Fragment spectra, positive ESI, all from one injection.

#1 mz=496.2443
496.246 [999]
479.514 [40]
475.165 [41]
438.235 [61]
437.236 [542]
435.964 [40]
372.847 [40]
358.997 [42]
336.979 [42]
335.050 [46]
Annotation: Tentative formulas, best first: C23H40NNaO7P+ (51% of fragment height). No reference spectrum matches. Retention time: 174 s.

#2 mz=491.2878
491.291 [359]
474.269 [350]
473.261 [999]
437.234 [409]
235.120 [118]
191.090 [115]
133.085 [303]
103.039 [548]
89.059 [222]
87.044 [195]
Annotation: By mass alone: 103.039 C4H7O3+, 89.059 C4H9O2+, 87.044 C4H7O2+. Possible markers: 89.059 (polyethylene glycol unit). No confident formula. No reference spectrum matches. Retention time: 174 s.

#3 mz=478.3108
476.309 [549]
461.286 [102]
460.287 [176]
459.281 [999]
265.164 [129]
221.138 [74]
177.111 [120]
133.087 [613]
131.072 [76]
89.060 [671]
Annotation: Precursor loses NH3 to 461.286. By mass alone: 89.060 C4H9O2+. Possible markers: 89.060 (polyethylene glycol unit). No confident formula. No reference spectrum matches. Retention time: 174 s.

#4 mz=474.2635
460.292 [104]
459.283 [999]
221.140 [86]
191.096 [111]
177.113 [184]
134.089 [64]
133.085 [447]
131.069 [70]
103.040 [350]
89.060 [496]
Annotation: By mass alone: 89.060 C4H9O2+. Possible markers: 89.060 (polyethylene glycol unit). No confident formula. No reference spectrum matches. Retention time: 175 s.

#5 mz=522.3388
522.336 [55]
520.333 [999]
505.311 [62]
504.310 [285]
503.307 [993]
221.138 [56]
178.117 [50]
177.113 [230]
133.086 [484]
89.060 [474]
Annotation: By mass alone: 133.086 C6H13O3+, 89.060 C4H9O2+. Possible markers: 133.086 (polyethylene glycol unit), 89.060 (polyethylene glycol unit). No confident formula. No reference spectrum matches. Retention time: 178 s.

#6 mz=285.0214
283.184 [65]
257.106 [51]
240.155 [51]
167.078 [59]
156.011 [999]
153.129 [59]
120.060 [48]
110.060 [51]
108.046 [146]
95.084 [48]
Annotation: Tentatively Sulfachloropyridazine, Nc1ccc(S(=O)(=O)Nc2ccc(Cl)nn2)cc1 (C10H9ClN4O2S, [M+H]+). Likely class: Benzene and substituted derivatives. Confidence 0.57. Retention time: 179 s.
Annotated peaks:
m/z 156.011 C6H6NO2S+ loss of C4H4ClN3
m/z 110.060 C6H8NO+ loss of C4H2ClN3OS
Structure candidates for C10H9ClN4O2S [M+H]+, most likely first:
Sulfachloropyridazine, Nc1ccc(S(=O)(=O)Nc2ccc(Cl)nn2)cc1 (0.57)
Sulfaclozine, Nc1ccc(S(=O)(=O)Nc2cncc(Cl)n2)cc1 (0.37)
something else (0.06)

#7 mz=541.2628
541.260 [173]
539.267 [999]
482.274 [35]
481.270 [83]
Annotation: Best ion formula, uncertain: C22H46KO12+. A better scan would help confirm this. Some main peaks are unassigned, so the spectrum may be mixed. Retention time: 179 s.

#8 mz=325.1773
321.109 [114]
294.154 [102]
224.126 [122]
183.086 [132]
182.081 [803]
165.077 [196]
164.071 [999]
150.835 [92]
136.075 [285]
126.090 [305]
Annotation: Best ion formula, uncertain: C16H25N2O5+. A better scan would help confirm this. Confidence 0.73. Retention time: 179 s.
Annotated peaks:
m/z 182.081 C9H12NO3+ loss of C7H13NO2
m/z 164.071 C9H10NO2+ loss of C7H15NO3
m/z 136.075 C8H10NO+ loss of C8H15NO4
m/z 126.090 C7H12NO+ loss of C9H13NO4

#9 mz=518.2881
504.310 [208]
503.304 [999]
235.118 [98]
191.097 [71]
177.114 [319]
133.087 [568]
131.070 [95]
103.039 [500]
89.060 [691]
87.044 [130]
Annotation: By mass alone: 103.039 C4H7O3+, 89.060 C4H9O2+, 87.044 C4H7O2+. Possible markers: 89.060 (polyethylene glycol unit). No confident formula. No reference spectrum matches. Retention time: 180 s.

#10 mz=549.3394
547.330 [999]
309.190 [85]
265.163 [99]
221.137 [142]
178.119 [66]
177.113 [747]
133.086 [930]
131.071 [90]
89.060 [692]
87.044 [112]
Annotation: By mass alone: 133.086 C6H13O3+, 131.071 C6H11O3+, 89.060 C4H9O2+, 87.044 C4H7O2+. Possible markers: 133.086 (polyethylene glycol unit), 89.060 (polyethylene glycol unit). No confident formula. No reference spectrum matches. Retention time: 183 s.

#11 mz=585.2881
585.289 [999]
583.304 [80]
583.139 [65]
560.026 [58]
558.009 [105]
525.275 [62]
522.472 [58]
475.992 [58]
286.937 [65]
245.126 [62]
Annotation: Best ion formula, uncertain: C24H50KO13+. A better scan would help confirm this. Retention time: 183 s.

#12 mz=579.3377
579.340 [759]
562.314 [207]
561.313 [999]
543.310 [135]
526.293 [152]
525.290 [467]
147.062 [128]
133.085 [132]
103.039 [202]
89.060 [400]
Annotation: By mass alone: 103.039 C4H7O3+, 89.060 C4H9O2+. Possible markers: 89.060 (polyethylene glycol unit). No confident formula. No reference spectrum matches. Retention time: 185 s.

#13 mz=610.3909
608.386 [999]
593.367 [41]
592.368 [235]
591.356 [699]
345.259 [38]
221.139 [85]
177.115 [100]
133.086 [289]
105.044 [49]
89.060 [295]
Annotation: By mass alone: 133.086 C6H13O3+, 89.060 C4H9O2+. Possible markers: 133.086 (polyethylene glycol unit), 89.060 (polyethylene glycol unit). No confident formula. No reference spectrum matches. Retention time: 189 s.

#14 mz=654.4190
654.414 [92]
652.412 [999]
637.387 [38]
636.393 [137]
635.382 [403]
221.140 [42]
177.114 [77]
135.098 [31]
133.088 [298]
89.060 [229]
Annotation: Best ion formula, uncertain: C28H62NO15+. The selected precursor is its M+2 isotope peak. Confidence 0.64. Retention time: 192 s.

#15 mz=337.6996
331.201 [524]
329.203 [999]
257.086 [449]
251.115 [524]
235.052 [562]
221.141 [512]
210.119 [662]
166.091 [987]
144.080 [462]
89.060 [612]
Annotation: By mass alone: 89.060 C4H9O2+. Possible markers: 89.060 (polyethylene glycol unit). No confident formula. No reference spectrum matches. Retention time: 192 s.

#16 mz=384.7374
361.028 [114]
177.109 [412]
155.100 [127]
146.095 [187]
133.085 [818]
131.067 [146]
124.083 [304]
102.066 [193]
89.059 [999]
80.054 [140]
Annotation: By mass alone: 89.059 C4H9O2+. Possible markers: 89.059 (polyethylene glycol unit). No confident formula. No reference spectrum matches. Retention time: 202 s.

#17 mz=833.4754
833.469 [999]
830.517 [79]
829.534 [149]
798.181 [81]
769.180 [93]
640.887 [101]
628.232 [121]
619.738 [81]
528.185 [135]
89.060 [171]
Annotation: Best ion formula, uncertain: C36H74NaO19+. Another ion of the same compound would help confirm this. Retention time: 205 s.

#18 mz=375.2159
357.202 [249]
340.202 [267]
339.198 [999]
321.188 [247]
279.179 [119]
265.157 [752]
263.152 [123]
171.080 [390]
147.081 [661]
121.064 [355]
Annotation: Ion C22H31O5+, likely [M+H]+ of C22H30O5; structure open. Likely class: Steroids and steroid derivatives. Confidence 0.84. Retention time: 206 s.
Annotated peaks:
m/z 265.157 C19H21O+ loss of C3H10O4
m/z 171.080 C12H11O+
m/z 147.081 C10H11O+
m/z 121.064 C8H9O+
Structure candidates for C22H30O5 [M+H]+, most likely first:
Bendigole D, CC(C(=O)O)C1CCC2C3C(O)CC4=CC(=O)C=CC4(C)C3CC(O)C12C (0.17)
CC12C=CC(=O)C=C1CCC1C2C(O)CC2(C)C1CCC2(O)CC(=O)CO (0.06)
CC1CC2C3CCC4=CC(=O)C=CC4(C)C3C(O)CC2(C)C1(O)C(=O)CO (0.05)
CC(O)C(=O)C1(O)CCC2C3CCC4=CC(=O)C=CC4(C)C3C(O)CC21C (0.05)
something else (0.67)

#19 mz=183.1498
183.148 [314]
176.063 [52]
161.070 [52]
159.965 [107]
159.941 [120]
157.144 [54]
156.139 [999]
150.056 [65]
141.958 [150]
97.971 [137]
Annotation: The ion is C10H19N2O+. A better scan would help confirm this. Retention time: 207 s.

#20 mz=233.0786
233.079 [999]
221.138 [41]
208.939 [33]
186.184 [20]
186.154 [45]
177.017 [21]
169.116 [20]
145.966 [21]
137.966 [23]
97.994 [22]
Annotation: Best ion formula, uncertain: C11H14NaO4+. A better scan would help confirm this. Retention time: 208 s.

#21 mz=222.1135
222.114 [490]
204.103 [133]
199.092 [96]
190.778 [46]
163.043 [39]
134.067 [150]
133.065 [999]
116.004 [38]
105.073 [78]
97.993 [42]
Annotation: Best ion formula, uncertain: C12H16NO3+. The call may need more than this one scan. Confidence 0.64. Retention time: 210 s.
Annotated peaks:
m/z 222.114 precursor
m/z 133.065 C9H9O+ loss of C3H7NO2

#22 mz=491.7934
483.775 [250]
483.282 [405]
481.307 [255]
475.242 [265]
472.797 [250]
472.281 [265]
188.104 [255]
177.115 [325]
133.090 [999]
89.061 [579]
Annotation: No confident formula. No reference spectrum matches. Retention time: 213 s.

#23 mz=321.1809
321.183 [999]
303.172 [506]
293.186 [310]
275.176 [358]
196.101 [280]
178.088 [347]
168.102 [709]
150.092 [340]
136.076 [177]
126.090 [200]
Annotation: Precursor loses CO to 293.186, CH2O2 to 275.176. By mass alone: 168.102 C9H14NO2+. No confident formula. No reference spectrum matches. Retention time: 218 s.

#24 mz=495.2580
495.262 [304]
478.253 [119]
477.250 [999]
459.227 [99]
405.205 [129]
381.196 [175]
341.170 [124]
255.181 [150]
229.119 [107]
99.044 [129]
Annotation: Ion C26H39O9+, likely [M+H]+ of C26H38O9; structure open. A better scan would help confirm this. Confidence 0.75. Retention time: 218 s.
Annotated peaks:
m/z 495.262 precursor
m/z 477.250 C26H37O8+ loss of H2O
m/z 405.205 C26H29O4+ loss of H10O5
m/z 99.044 C5H7O2+

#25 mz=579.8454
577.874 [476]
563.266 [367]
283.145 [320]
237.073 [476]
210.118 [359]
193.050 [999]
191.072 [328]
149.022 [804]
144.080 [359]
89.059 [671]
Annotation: By mass alone: 144.080 C10H10N+, 89.059 C4H9O2+. Possible markers: 89.059 (polyethylene glycol unit). No confident formula. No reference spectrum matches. Retention time: 222 s.

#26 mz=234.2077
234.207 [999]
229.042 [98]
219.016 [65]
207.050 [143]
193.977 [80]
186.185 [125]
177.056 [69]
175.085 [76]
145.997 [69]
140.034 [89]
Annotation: The ion is C12H28NO3+. A better scan would help confirm this. Retention time: 224 s.

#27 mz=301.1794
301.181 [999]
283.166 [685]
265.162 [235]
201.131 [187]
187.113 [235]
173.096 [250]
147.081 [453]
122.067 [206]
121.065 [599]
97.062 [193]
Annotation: The ion is C19H25O3+. Retention time: 225 s.

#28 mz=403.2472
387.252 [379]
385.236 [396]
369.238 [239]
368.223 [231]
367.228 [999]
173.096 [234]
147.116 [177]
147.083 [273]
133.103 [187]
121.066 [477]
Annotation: The ion is C24H35O5+. Retention time: 226 s.

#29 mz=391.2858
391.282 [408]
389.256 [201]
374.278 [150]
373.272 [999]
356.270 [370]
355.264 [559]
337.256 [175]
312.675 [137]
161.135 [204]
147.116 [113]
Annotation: Ion C24H39O4+, likely [M+H]+ of C24H38O4; structure open. Likely class: Steroids and steroid derivatives. Confidence 0.81. Retention time: 236 s.
Annotated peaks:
m/z 391.282 precursor
m/z 373.272 C24H37O3+ loss of H2O
m/z 356.270 C24H36O2+•
m/z 355.264 C24H35O2+ loss of 2 H2O
m/z 147.116 C11H15+

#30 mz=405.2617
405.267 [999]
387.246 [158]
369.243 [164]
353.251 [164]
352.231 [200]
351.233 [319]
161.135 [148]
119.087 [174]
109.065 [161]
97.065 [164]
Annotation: By mass alone: 97.065 C6H9O+. No confident formula. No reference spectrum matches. Retention time: 236 s.

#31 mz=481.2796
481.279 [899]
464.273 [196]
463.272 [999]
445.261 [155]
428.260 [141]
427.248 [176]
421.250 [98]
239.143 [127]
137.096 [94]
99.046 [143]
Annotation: Precursor loses 3 H2O to 427.248. No confident formula. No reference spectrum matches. Retention time: 240 s.

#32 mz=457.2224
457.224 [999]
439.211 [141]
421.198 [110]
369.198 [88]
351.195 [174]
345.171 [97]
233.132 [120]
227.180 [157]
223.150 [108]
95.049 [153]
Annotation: Best ion formula, uncertain: C26H33O7+. Retention time: 241 s.

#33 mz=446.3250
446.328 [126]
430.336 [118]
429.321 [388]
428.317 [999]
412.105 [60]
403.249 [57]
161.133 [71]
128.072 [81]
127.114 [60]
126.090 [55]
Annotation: Best ion formula, uncertain: C27H44NO4+. Confidence 0.84. Retention time: 248 s.
Annotated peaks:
m/z 446.328 precursor
m/z 428.317 C27H42NO3+ loss of H2O
m/z 161.133 C12H17+

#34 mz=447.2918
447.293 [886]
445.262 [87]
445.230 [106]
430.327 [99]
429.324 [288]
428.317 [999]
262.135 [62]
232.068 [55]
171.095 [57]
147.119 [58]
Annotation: Best ion formula, uncertain: C21H44NaO8+. Another ion of the same compound would help confirm this. Some main peaks are unassigned, so the spectrum may be mixed. Retention time: 250 s.

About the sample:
Organism or sample type: Homo sapiens
Acquired on: maXis
Study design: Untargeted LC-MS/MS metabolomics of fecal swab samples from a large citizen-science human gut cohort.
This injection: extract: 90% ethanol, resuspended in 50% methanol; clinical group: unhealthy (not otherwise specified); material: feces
Study: AmericanGut3K dataset
Accession: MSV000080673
